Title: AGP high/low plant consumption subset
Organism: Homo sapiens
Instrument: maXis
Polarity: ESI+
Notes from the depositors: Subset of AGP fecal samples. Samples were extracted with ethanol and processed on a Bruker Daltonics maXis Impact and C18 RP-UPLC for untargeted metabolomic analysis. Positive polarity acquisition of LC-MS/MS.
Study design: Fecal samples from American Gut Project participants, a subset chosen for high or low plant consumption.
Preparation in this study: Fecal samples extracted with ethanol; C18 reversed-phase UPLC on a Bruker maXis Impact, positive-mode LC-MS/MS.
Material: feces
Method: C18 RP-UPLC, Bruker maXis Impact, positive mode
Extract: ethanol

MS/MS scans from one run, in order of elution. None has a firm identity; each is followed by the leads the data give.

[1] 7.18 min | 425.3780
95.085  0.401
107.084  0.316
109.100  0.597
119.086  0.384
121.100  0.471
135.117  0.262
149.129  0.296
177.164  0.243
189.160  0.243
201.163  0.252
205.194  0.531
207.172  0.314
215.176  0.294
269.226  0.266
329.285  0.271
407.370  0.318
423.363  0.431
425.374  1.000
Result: Ion formula C30H49O+; adduct and structure open.

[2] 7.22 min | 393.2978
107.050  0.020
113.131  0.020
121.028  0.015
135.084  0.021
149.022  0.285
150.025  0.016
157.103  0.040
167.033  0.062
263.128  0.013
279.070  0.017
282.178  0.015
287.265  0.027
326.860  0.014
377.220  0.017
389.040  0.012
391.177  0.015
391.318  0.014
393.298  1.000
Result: Tentative composition C22H42NaO4+. A better scan would help confirm this.

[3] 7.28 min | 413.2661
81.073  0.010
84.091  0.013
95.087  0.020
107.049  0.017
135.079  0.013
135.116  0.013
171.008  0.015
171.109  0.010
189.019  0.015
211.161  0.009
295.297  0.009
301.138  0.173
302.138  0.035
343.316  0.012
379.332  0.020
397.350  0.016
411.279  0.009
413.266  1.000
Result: Ion formula C24H38NaO4+; adduct and structure open.

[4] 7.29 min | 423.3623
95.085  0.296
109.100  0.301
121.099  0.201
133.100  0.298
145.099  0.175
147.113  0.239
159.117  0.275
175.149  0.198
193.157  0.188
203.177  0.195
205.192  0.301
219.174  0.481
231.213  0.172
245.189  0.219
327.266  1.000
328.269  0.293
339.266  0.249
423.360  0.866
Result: Tentative composition C30H47O+.
Fragment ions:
423.360 precursor
339.266 C24H35O+
327.266 C23H35O+
245.189 C17H25O+
219.174 C15H23O+
193.157 C13H21O+
175.149 C13H19+
159.117 C12H15+
133.100 C10H13+
109.100 C8H13+
95.085 C7H11+

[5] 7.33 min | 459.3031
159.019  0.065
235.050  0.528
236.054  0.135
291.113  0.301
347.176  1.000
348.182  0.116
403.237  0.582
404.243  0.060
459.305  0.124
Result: Likely formula C28H43O3P ([M+H]+, ion C28H44O3P+). Likely class: Benzene and substituted derivatives.
Fragment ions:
459.305 precursor
403.237 C24H36O3P+
348.182 C20H29O3P+•
347.176 C20H28O3P+
291.113 C16H20O3P+
Ranked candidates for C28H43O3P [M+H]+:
bis(2,4-ditert-butylphenyl) hydrogen phosphite, CC(C)(C)c1ccc(OP(O)Oc2ccc(C(C)(C)C)cc2C(C)(C)C)c(C(C)(C)C)c1 (49%)
bis(3,5-ditert-butylphenyl) hydrogen phosphite, CC(C)(C)c1cc(OP(O)Oc2cc(C(C)(C)C)cc(C(C)(C)C)c2)cc(C(C)(C)C)c1 (3%)
bis(3,4-ditert-butylphenyl) hydrogen phosphite, CC(C)(C)c1ccc(OP(O)Oc2ccc(C(C)(C)C)c(C(C)(C)C)c2)cc1C(C)(C)C (3%)
other (45%)

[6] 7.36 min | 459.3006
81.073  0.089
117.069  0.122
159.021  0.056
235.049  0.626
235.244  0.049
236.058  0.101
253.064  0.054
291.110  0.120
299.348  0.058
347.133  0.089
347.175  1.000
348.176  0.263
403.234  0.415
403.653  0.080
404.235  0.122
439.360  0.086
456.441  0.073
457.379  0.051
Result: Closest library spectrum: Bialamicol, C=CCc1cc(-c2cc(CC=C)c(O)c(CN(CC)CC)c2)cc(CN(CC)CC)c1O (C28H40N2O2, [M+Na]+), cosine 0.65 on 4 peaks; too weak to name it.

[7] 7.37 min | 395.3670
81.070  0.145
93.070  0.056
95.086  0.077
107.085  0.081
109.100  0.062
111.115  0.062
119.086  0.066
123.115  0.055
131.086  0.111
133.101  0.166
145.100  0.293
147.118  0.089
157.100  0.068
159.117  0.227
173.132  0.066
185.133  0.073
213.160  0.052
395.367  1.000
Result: Tentative composition C29H47+.
Fragment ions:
395.367 precursor
173.132 C13H17+
159.117 C12H15+
157.100 C12H13+
145.100 C11H13+
133.101 C10H13+
131.086 C10H11+
119.086 C9H11+
109.100 C8H13+
107.085 C8H11+
95.086 C7H11+
93.070 C7H9+
81.070 C6H9+
Ranked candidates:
Ikshusterol, CCC(CCC(C)C1CCC2C3C(O)C=C4CC(O)CCC4(C)C3CCC12C)C(C)C as [M+H-2H2O]+ (19%)
Stigmast-4-ene-3,6-diol, CCC(CCC(C)C1CCC2C3CC(O)C4=CC(O)CCC4(C)C3CCC12C)C(C)C as [M+H-2H2O]+ (4%)
CCC(CCC(C)C1CCC2C3C=CC4=CC=CCC4(C)C3CCC12C)C(C)C as [M+H]+ (4%)
other (73%)

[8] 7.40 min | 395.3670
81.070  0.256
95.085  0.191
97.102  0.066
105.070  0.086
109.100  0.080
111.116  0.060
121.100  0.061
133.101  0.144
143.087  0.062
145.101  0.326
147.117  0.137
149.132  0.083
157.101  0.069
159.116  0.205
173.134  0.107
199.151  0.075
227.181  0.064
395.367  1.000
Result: Tentative composition C29H47+.
Fragment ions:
395.367 precursor
159.116 C12H15+
157.101 C12H13+
149.132 C11H17+
147.117 C11H15+
145.101 C11H13+
133.101 C10H13+
111.116 C8H15+
109.100 C8H13+
105.070 C8H9+
97.102 C7H13+
95.085 C7H11+
81.070 C6H9+
Ranked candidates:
Ikshusterol, CCC(CCC(C)C1CCC2C3C(O)C=C4CC(O)CCC4(C)C3CCC12C)C(C)C as [M+H-2H2O]+ (19%)
Stigmast-4-ene-3,6-diol, CCC(CCC(C)C1CCC2C3CC(O)C4=CC(O)CCC4(C)C3CCC12C)C(C)C as [M+H-2H2O]+ (4%)
CCC(CCC(C)C1CCC2C3C=CC4=CC=CCC4(C)C3CCC12C)C(C)C as [M+H]+ (4%)
other (73%)
